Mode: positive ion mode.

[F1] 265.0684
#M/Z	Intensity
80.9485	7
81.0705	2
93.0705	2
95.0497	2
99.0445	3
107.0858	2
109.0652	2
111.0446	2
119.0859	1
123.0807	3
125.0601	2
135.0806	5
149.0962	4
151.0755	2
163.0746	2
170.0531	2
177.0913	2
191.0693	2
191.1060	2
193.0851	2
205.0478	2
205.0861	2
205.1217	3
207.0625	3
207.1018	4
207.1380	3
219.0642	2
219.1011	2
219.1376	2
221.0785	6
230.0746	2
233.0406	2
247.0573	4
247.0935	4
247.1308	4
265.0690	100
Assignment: Best ion formula, uncertain: C11H14NaO6+. This ion alone may not settle the call. Observed at 0.8 min.
Annotated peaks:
  81.0705 = C6H9+
  93.0705 = C7H9+
  95.0497 = C6H7O+
  99.0445 = C5H7O2+
  107.0858 = C8H11+
  109.0652 = C7H9O+
  111.0446 = C6H7O2+
  119.0859 = C9H11+
  125.0601 = C7H9O2+
  151.0755 = C9H11O2+
  205.0478 = C9H10NaO4+ (C2H4O2 lost)
  207.0625 = C9H12NaO4+ (C2H2O2 lost)
  219.0642 = C10H12NaO4+ (CH2O2 lost)
  221.0785 = C10H14NaO4+ (CO2 lost)
  247.0573 = C11H12NaO5+ (H2O lost)
  265.0690 = C11H14NaO6+ (precursor)

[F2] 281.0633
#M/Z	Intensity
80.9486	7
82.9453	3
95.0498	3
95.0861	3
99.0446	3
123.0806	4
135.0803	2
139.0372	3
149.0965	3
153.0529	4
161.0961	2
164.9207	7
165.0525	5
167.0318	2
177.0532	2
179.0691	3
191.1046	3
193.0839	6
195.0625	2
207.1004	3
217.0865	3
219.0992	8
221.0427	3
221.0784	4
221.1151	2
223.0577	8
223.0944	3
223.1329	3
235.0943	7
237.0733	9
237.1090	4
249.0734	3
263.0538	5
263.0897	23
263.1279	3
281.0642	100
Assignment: Neutral losses: H2O to 263.0538, CO2 to 237.0733, C2H4O2 to 221.0427, C3H2O3 to 195.0625. By mass alone: 99.0446 C5H7O2+, 95.0861 C7H11+, 95.0498 C6H7O+. Observed at 0.8 min.

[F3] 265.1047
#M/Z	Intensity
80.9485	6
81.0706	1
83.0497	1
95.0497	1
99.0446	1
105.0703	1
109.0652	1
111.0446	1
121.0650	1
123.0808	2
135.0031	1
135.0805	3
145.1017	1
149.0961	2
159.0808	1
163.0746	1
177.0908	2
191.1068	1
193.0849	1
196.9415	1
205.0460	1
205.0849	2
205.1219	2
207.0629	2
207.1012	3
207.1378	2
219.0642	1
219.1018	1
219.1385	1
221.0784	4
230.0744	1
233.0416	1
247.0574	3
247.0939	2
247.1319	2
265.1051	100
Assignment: Neutral losses: H2O to 247.0939, C2H6O to 219.0642, C2H4O2 to 205.0849. By mass alone: 121.0650 C8H9O+, 111.0446 C6H7O2+, 109.0652 C7H9O+, 105.0703 C8H9+, 99.0446 C5H7O2+, 95.0497 C6H7O+, 83.0497 C5H7O+. Observed at 0.8 min.

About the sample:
Species named by the depositors: Lingulodinium
Instrument: Q Exactive
Sample: material: sea spray aerosol (PPL extracted); setting: coastal pier, red tide bloom; method: positive mode
Data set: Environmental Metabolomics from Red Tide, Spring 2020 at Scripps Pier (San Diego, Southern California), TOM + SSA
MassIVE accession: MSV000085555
